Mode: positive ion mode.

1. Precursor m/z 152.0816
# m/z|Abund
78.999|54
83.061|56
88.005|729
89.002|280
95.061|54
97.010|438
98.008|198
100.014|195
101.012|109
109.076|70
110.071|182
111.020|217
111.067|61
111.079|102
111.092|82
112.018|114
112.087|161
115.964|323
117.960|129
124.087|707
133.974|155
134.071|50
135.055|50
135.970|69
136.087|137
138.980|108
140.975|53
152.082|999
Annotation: The ion is C7H10N3O+. Retention 495 s.

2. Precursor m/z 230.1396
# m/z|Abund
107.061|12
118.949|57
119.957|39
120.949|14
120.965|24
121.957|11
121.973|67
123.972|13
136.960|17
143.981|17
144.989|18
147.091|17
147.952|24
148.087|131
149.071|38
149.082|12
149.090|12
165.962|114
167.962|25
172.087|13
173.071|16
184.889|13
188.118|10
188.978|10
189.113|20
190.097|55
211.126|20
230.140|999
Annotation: The ion is C12H16N5+. A better scan would help confirm this. Retention 494 s.

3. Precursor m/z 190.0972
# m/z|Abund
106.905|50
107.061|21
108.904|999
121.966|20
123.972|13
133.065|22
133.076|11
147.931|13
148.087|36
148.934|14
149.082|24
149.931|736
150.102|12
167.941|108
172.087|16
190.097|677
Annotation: Likely inorganic or metal-containing ion. A better scan would help confirm this. Confidence 0.78. Retention 497 s.

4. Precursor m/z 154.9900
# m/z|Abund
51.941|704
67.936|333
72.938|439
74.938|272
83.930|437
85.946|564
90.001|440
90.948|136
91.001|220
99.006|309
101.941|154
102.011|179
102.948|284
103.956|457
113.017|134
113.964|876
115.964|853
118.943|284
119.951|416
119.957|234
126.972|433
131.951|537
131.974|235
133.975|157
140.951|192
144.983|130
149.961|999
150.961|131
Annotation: Likely inorganic or metal-containing ion. Confidence 0.80. Retention 499 s.

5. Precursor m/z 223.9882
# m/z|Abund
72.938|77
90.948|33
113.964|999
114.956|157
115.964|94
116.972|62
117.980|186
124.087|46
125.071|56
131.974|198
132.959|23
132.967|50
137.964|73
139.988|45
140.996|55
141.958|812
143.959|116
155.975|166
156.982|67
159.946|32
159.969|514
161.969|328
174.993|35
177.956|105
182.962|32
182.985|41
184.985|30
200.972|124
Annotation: Likely inorganic or metal-containing ion. Confidence 0.80. Retention 502 s.

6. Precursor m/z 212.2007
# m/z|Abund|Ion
55.055|271|C4H7+ loss of C9H19NO
57.071|69|C4H9+ loss of C9H17NO
60.045|373|C2H6NO+ loss of C11H20
64.016|183|
69.070|189|C5H9+ loss of C8H17NO
71.086|72|C5H11+ loss of C8H15NO
72.081|86|C4H10N+ loss of C9H16O
83.086|404|C6H11+ loss of C7H15NO
88.076|186|C4H10NO+ loss of C9H16
97.102|577|C7H13+ loss of C6H13NO
98.097|44|C6H12N+ loss of C7H14O
98.105|53|
100.112|207|C6H14N+ loss of C7H12O
111.117|126|C8H15+ loss of C5H11NO
121.957|85|
126.128|50|C8H16N+ loss of C5H10O
131.930|263|
148.943|82|
149.940|290|
153.164|137|C11H21+ loss of C2H5NO
167.154|39|
169.170|84|
170.190|658|C11H24N+ loss of C2H2O
171.194|83|
172.956|55|
172.977|105|
190.988|79|
212.201|999|C13H26NO+ (precursor)
Annotation: Ion C13H26NO+, likely [M+H]+ of C13H25NO; structure open. Confidence 0.85. Retention 499 s.

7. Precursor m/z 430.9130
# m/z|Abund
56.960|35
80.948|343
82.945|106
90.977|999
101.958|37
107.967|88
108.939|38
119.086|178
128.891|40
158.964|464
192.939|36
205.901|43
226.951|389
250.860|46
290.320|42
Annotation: Likely salt cluster ion: C6H6O12Na7+. Confidence 0.84. Retention 499 s.

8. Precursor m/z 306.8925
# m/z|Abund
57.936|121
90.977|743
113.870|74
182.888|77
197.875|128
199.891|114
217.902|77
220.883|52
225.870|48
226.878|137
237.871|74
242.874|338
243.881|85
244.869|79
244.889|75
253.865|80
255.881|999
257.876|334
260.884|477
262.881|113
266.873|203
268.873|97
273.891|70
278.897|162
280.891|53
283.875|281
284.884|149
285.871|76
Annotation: Likely inorganic or metal-containing ion. Confidence 0.80. Retention 500 s.

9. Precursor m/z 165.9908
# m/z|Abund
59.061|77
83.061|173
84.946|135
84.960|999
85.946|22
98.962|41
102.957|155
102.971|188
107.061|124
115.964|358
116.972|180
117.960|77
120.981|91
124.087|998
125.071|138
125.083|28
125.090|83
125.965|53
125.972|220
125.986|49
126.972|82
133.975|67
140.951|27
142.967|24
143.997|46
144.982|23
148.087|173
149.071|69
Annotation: Likely inorganic or metal-containing ion. A better scan would help confirm this. Confidence 0.78. Retention 500 s.

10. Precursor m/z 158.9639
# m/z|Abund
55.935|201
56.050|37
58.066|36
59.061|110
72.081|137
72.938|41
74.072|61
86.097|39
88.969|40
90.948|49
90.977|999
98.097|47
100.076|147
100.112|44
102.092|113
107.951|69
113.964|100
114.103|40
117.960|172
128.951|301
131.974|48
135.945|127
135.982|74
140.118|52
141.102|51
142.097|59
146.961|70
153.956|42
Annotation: Likely inorganic or metal-containing ion. Confidence 0.80. Retention 498 s.

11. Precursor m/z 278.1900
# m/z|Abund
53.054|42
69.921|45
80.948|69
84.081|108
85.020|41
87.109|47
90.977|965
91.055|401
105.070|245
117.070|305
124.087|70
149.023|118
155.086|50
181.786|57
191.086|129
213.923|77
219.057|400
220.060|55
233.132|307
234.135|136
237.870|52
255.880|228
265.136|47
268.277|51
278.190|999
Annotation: The ion is C20H24N+. Retention 499 s.

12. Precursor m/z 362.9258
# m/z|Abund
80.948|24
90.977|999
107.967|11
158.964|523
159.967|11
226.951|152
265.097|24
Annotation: Likely salt cluster ion: C5H5O10Na6+. Confidence 0.94. Retention 498 s.

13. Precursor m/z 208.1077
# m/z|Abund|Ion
73.065|82|C4H9O+ loss of C6H5N3O
83.061|51|C4H7N2+ loss of C6H7NO2
84.960|46|
85.077|54|C4H9N2+ loss of C6H5NO2
107.061|201|C6H7N2+ loss of C4H7NO2
115.964|76|
117.960|563|
124.087|253|C6H10N3+ loss of C4H4O2
125.071|156|C6H9N2O+ loss of C4H5NO
126.055|58|C6H8NO2+ loss of C4H6N2
135.970|102|
140.068|83|
148.087|95|C8H10N3+ loss of C2H4O2
149.059|59|C9H9O2+ loss of CH5N3
149.071|195|C8H9N2O+ loss of C2H5NO
149.082|75|
150.066|231|C7H8N3O+ loss of C3H6O
150.102|73|C8H12N3+ loss of C2H2O2
151.039|91|C6H5N3O2+•
163.098|50|
165.113|385|
166.097|521|C8H12N3O+ loss of C2H2O
167.081|431|C8H11N2O2+ loss of C2H3N
168.085|43|
190.097|399|C10H12N3O+ loss of H2O
191.101|67|
192.113|47|
208.108|999|C10H14N3O2+ (precursor)
Annotation: The ion is C10H14N3O2+. Confidence 0.92. Retention 497 s.

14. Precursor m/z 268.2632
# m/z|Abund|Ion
55.055|126|C4H7+
57.071|218|C4H9+
60.045|220|C2H6NO+
69.071|400|C5H9+ loss of C12H25NO
70.074|20|
71.086|146|C5H11+ loss of C12H23NO
72.081|18|
80.948|35|
81.070|34|C6H9+ loss of C11H25NO
83.086|405|C6H11+ loss of C11H23NO
84.089|20|
85.102|110|C6H13+ loss of C11H21NO
95.086|21|
97.102|259|C7H13+ loss of C10H21NO
98.105|23|
100.076|20|
100.112|20|
111.117|138|C8H15+ loss of C9H19NO
125.133|75|C9H17+ loss of C8H17NO
137.132|25|C10H17+ loss of C7H17NO
139.148|24|C10H19+ loss of C7H15NO
172.977|24|
202.873|23|
209.190|33|C14H25O+ loss of C3H9N
220.884|19|
226.253|528|C15H32N+ loss of C2H2O
227.256|89|
268.263|999|C17H34NO+ (precursor)
Annotation: Tentative composition C17H34NO+. Confidence 0.88. Retention 500 s.

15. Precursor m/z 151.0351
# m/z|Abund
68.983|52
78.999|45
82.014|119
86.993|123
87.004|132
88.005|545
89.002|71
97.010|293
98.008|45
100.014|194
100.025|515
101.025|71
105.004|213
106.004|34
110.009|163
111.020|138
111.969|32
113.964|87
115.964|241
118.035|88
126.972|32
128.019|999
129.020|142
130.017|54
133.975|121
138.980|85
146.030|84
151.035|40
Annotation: Likely magnesium adduct ion: MgC5H7N2O2+. A better scan would help confirm this. Confidence 0.77. Retention 502 s.

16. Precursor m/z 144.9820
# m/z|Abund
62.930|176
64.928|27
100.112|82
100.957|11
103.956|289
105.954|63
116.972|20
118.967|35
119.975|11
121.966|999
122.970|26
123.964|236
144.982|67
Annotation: Likely inorganic or metal-containing ion. Confidence 0.80. Retention 502 s.

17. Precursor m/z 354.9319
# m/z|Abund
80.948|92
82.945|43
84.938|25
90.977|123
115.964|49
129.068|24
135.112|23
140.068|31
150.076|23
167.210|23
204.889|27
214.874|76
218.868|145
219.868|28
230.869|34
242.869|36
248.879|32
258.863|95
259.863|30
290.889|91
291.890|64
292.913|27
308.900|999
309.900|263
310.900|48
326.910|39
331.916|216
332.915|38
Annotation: Likely inorganic or metal-containing ion. Confidence 0.80. Retention 495 s.

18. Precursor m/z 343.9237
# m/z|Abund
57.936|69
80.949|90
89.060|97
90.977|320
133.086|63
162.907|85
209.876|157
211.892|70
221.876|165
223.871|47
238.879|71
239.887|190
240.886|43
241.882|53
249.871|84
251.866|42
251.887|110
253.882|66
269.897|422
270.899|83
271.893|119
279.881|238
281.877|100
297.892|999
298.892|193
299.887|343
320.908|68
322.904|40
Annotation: Likely inorganic or metal-containing ion. Confidence 0.80. Retention 494 s.

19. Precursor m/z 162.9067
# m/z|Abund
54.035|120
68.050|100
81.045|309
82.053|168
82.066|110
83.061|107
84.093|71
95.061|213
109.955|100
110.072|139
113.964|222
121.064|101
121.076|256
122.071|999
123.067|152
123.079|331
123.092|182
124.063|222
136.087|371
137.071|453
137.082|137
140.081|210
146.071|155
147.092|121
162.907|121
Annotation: Likely inorganic or metal-containing ion. A better scan would help confirm this. Confidence 0.78. Retention 495 s.

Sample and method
Acquired on: Q Exactive
Study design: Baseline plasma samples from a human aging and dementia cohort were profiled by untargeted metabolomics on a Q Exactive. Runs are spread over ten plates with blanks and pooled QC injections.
Run type: pooled QC
Study: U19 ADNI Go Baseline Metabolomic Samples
Keywords: plasma
Repository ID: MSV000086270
